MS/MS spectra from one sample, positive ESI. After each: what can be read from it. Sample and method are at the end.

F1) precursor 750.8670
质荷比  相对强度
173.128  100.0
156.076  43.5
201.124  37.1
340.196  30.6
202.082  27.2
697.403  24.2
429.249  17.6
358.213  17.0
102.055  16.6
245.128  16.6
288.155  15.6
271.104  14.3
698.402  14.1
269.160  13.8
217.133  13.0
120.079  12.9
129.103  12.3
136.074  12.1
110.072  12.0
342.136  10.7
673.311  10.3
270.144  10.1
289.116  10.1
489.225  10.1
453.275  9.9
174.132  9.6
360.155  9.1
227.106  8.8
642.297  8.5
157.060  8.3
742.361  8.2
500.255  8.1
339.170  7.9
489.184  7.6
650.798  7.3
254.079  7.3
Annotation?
By mass alone: 129.103 C6H13N2O+, 102.055 C4H8NO2+. tR 4.7 min.

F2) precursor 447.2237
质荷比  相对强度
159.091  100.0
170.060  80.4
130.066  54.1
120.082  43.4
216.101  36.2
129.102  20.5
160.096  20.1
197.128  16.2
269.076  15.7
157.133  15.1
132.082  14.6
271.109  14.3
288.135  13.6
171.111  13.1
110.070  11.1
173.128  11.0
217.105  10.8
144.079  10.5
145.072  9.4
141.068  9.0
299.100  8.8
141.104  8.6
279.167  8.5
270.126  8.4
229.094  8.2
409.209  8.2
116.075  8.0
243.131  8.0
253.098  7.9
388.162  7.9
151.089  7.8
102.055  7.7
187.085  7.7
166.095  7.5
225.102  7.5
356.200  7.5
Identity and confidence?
Ion C22H31N4O6+, likely [M+H]+ of C22H30N4O6; structure open. Confidence 0.95. tR 4.7 min.
Structure candidates for C22H30N4O6 [M+H]+, most likely first: CC(C)CC(NC(=O)C(CCC(=O)O)NC(=O)C(N)Cc1c[nH]c2ccccc12)C(=O)O, p=0.13; CCC(C)C(NC(=O)C(CCC(=O)O)NC(=O)C(N)Cc1c[nH]c2ccccc12)C(=O)O, p=0.07; something else, p=0.80

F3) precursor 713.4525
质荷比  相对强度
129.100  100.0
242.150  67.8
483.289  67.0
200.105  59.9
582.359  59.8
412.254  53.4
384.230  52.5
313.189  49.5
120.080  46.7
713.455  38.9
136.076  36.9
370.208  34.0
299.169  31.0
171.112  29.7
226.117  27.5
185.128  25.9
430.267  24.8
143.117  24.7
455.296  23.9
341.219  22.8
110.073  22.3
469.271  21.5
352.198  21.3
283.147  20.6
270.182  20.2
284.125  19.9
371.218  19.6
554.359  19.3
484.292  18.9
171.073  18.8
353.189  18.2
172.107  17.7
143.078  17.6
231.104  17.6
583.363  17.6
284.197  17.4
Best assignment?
Ion C33H61N8O9+, likely [M+H]+ of C33H60N8O9; structure open. Likely class: Carboxylic acids and derivatives. Confidence 0.90. tR 4.8 min.

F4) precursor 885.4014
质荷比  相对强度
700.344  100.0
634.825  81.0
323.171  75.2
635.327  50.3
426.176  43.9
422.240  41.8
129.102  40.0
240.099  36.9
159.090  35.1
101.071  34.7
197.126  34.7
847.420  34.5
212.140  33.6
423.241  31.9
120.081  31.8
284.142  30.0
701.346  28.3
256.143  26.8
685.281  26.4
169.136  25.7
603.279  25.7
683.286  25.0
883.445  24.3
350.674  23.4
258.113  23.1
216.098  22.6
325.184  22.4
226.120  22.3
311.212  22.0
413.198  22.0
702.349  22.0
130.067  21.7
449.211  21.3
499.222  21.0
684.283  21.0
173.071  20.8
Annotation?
By mass alone: 120.081 C8H10N+, 101.071 C4H9N2O+. Commonly read as 120.081 (phenylalanine immonium), though other structures fit. tR 4.8 min.

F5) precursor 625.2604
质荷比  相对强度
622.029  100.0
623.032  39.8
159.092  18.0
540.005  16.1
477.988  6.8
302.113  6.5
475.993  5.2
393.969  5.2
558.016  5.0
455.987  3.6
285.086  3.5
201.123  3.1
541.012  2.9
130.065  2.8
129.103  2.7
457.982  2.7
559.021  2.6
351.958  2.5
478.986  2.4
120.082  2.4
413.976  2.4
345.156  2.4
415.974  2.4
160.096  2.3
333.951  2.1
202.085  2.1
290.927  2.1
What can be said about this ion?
Tentative composition C36H37N2O8+. Some main peaks are unassigned, so the spectrum may be mixed. tR 4.8 min.

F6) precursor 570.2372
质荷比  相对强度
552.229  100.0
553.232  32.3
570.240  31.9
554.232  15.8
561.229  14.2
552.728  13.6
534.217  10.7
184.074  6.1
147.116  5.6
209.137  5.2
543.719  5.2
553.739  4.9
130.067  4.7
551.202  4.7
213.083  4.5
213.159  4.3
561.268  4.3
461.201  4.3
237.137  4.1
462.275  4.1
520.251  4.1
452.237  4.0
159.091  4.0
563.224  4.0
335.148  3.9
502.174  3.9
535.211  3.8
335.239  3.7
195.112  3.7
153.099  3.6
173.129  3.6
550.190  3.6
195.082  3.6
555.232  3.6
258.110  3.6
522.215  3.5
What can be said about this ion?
Neutral losses: H2O to 552.229, 2 H2O to 534.217. By mass alone: 147.116 C11H15+. tR 5.2 min.

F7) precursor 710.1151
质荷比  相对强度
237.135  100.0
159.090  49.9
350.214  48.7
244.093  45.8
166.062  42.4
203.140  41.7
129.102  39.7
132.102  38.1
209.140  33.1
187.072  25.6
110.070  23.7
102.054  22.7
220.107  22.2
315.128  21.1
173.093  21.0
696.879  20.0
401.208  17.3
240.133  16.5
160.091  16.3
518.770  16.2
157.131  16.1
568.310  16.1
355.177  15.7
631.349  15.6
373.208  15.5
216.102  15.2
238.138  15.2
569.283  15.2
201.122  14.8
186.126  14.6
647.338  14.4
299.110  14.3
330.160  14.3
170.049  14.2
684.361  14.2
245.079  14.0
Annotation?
By mass alone: 102.054 C4H8NO2+. tR 5.2 min.

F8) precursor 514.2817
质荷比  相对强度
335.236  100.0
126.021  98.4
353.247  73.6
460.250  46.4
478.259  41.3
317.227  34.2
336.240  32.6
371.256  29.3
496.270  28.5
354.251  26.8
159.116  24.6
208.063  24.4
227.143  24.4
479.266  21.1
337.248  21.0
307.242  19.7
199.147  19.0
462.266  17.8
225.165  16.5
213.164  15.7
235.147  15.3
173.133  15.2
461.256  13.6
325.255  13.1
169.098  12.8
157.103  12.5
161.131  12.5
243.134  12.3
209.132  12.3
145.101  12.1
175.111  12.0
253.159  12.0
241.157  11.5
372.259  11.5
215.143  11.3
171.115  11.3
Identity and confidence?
Tentatively 7-oxo-taurodeoxycholate, CC(CCC(=O)NCCS(=O)(=O)O)C1CCC2C3C(=O)CC4CC(O)CCC4(C)C3CC(O)C12C (C26H43NO7S, [M+H]+). Confidence 0.68. tR 5.3 min.
Structure candidates for C26H43NO7S [M+H]+, most likely first: 7-oxo-taurodeoxycholate, CC(CCC(=O)NCCS(=O)(=O)O)C1CCC2C3C(=O)CC4CC(O)CCC4(C)C3CC(O)C12C, p=0.68; something else, p=0.32

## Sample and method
Sample origin: Mus musculus
Mass spectrometer: maXis
Preparation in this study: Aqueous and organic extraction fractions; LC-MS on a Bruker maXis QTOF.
Sample: extract: aqueous
Dataset: Mouse dataset
Accession: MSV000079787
